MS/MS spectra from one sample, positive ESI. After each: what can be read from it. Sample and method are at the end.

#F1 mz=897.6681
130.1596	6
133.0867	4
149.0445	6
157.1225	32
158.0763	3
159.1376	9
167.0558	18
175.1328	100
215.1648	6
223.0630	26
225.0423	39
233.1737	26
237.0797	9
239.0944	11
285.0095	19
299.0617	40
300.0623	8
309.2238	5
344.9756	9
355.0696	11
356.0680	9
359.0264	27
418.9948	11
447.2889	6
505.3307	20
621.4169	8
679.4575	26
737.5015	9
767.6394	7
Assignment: Likely siloxane background ion. This scan alone may not settle the call. RT 65.2 min.

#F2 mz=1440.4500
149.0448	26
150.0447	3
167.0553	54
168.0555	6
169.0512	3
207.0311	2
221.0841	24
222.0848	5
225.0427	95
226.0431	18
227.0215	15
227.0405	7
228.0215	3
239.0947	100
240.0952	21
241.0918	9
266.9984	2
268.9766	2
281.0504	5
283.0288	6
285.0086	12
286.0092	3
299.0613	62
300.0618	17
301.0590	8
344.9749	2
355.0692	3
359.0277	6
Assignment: Likely siloxane background ion. RT 65.3 min.

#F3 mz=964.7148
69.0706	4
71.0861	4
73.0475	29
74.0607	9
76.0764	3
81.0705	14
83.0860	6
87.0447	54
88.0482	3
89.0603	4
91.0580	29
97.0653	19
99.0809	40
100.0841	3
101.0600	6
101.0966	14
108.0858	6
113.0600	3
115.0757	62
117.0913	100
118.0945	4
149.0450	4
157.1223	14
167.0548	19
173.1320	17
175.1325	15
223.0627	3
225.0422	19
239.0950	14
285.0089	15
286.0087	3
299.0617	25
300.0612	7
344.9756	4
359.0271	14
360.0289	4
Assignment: Small ions: 117.0913 C6H13O2+, 115.0757 C6H11O2+, 101.0966 C6H13O+, 101.0600 C5H9O2+, 99.0809 C6H11O+, 97.0653 C6H9O+, 87.0447 C4H7O2+, 83.0860 C6H11+, 81.0705 C6H9+, 74.0607 C3H8NO+. RT 65.3 min.

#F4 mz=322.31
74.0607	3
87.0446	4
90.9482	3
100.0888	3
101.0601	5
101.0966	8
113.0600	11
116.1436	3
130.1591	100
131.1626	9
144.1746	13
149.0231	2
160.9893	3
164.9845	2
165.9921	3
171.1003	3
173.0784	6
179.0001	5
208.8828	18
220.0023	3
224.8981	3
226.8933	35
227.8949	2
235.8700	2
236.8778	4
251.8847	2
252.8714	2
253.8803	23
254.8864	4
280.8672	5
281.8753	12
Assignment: Small ions: 144.1746 C9H22N+, 130.1591 C8H20N+, 113.0600 C6H9O2+, 101.0966 C6H13O+. RT 65.3 min.

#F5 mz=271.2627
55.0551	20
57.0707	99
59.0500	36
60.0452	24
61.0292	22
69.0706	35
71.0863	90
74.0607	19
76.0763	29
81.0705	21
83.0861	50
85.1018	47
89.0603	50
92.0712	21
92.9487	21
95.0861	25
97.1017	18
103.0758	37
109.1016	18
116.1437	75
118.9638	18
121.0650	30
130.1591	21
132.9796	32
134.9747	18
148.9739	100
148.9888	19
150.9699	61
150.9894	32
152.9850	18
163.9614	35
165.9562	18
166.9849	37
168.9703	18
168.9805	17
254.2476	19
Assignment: Small ions: 103.0758 C5H11O2+, 97.1017 C7H13+, 89.0603 C4H9O2+, 85.1018 C6H13+, 83.0861 C6H11+, 71.0863 C5H11+, 69.0706 C5H9+, 61.0292 C2H5O2+, 60.0452 C2H6NO+, 59.0500 C3H7O+, 57.0707 C4H9+, 55.0551 C4H7+. Commonly read as 89.0603 (polyethylene glycol unit), though other structures fit. RT 65.3 min.

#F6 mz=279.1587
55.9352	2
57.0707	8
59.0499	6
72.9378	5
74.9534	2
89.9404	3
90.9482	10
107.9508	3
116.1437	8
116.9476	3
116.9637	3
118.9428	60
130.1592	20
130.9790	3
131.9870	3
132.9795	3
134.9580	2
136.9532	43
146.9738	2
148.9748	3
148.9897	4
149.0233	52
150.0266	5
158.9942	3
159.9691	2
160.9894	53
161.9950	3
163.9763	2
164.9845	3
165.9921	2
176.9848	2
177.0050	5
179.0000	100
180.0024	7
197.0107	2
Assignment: Small ions: 130.1592 C8H20N+, 116.1437 C7H18N+, 59.0499 C3H7O+, 57.0707 C4H9+. RT 65.3 min.

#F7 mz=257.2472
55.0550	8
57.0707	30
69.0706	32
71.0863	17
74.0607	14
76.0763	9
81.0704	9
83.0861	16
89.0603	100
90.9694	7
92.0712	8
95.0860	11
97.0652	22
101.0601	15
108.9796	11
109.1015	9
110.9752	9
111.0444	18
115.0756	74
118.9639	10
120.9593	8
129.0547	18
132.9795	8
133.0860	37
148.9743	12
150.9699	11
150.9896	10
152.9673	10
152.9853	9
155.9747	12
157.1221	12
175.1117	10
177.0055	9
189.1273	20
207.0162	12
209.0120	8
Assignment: Small ions: 115.0756 C6H11O2+, 101.0601 C5H9O2+, 89.0603 C4H9O2+, 83.0861 C6H11+, 71.0863 C5H11+, 69.0706 C5H9+, 57.0707 C4H9+, 55.0550 C4H7+. Commonly read as 89.0603 (polyethylene glycol unit), though other structures fit. RT 65.3 min.

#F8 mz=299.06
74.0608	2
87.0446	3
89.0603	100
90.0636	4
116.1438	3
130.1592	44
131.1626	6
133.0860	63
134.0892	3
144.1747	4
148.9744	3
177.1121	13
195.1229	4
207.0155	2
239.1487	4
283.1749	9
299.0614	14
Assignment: Small ions: 89.0603 C4H9O2+. Commonly read as 89.0603 (polyethylene glycol unit), though other structures fit. RT 65.4 min.

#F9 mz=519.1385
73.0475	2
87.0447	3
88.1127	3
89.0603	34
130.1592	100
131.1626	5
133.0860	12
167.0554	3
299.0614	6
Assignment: Small ions: 130.1592 C8H20N+, 89.0603 C4H9O2+. Commonly read as 89.0603 (polyethylene glycol unit), though other structures fit. RT 65.4 min.

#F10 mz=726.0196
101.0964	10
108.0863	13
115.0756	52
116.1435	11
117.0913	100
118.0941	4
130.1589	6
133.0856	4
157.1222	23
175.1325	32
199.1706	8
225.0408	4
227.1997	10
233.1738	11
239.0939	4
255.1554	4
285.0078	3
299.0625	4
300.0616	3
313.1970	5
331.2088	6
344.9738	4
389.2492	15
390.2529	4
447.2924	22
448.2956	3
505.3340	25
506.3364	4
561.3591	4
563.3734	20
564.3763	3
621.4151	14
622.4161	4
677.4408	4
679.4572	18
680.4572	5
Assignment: Small ions: 117.0913 C6H13O2+, 116.1435 C7H18N+, 115.0756 C6H11O2+, 101.0964 C6H13O+. RT 65.5 min.

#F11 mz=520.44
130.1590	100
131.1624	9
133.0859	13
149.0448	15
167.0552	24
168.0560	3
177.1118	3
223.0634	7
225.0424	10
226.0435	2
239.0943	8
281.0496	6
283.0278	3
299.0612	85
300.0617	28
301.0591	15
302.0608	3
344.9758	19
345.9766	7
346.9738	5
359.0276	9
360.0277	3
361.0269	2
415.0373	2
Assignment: Likely siloxane background ion. This scan alone may not settle the call. RT 65.5 min.

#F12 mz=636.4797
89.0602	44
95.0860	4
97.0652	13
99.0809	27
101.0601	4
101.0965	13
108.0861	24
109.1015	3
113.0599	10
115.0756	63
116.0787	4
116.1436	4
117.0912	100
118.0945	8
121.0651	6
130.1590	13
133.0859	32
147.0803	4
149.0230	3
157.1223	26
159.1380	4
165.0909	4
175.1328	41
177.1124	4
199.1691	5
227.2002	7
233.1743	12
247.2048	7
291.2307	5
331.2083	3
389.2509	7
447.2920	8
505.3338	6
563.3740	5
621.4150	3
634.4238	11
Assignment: Small ions: 130.1590 C8H20N+, 121.0651 C8H9O+, 117.0912 C6H13O2+, 115.0756 C6H11O2+, 101.0965 C6H13O+, 99.0809 C6H11O+, 97.0652 C6H9O+, 89.0602 C4H9O2+. Commonly read as 89.0602 (polyethylene glycol unit), though other structures fit. RT 65.5 min.

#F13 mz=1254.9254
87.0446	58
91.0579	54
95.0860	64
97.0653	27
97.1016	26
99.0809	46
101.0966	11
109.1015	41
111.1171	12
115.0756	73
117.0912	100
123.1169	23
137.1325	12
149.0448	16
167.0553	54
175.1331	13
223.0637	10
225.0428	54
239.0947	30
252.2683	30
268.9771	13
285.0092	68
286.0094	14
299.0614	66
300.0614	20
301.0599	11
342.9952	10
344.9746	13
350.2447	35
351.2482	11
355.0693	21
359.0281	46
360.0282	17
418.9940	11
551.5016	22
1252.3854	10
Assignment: Likely siloxane background ion. RT 65.5 min.

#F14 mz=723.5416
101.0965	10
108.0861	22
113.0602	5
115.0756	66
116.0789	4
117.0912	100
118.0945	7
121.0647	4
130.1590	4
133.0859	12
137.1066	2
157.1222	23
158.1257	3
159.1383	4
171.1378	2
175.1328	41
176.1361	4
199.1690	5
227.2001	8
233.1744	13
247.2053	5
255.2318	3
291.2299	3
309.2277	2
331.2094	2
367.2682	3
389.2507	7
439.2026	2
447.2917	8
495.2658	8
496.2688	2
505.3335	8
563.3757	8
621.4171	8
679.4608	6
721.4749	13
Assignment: Small ions: 115.0756 C6H11O2+, 101.0965 C6H13O+. RT 65.5 min.

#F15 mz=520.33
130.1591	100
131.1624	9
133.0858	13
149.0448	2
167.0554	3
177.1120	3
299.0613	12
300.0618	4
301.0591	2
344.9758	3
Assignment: Small ions: 130.1591 C8H20N+. RT 65.6 min.

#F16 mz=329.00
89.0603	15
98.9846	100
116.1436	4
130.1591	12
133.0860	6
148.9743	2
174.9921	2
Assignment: Small ions: 89.0603 C4H9O2+. Commonly read as 89.0603 (polyethylene glycol unit), though other structures fit. RT 65.7 min.

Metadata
Source: Theonella swinhoei
MS platform: Q Exactive
Preparation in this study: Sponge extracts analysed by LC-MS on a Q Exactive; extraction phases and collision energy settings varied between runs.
Data set: Theonella swinhoei (white chemotype)
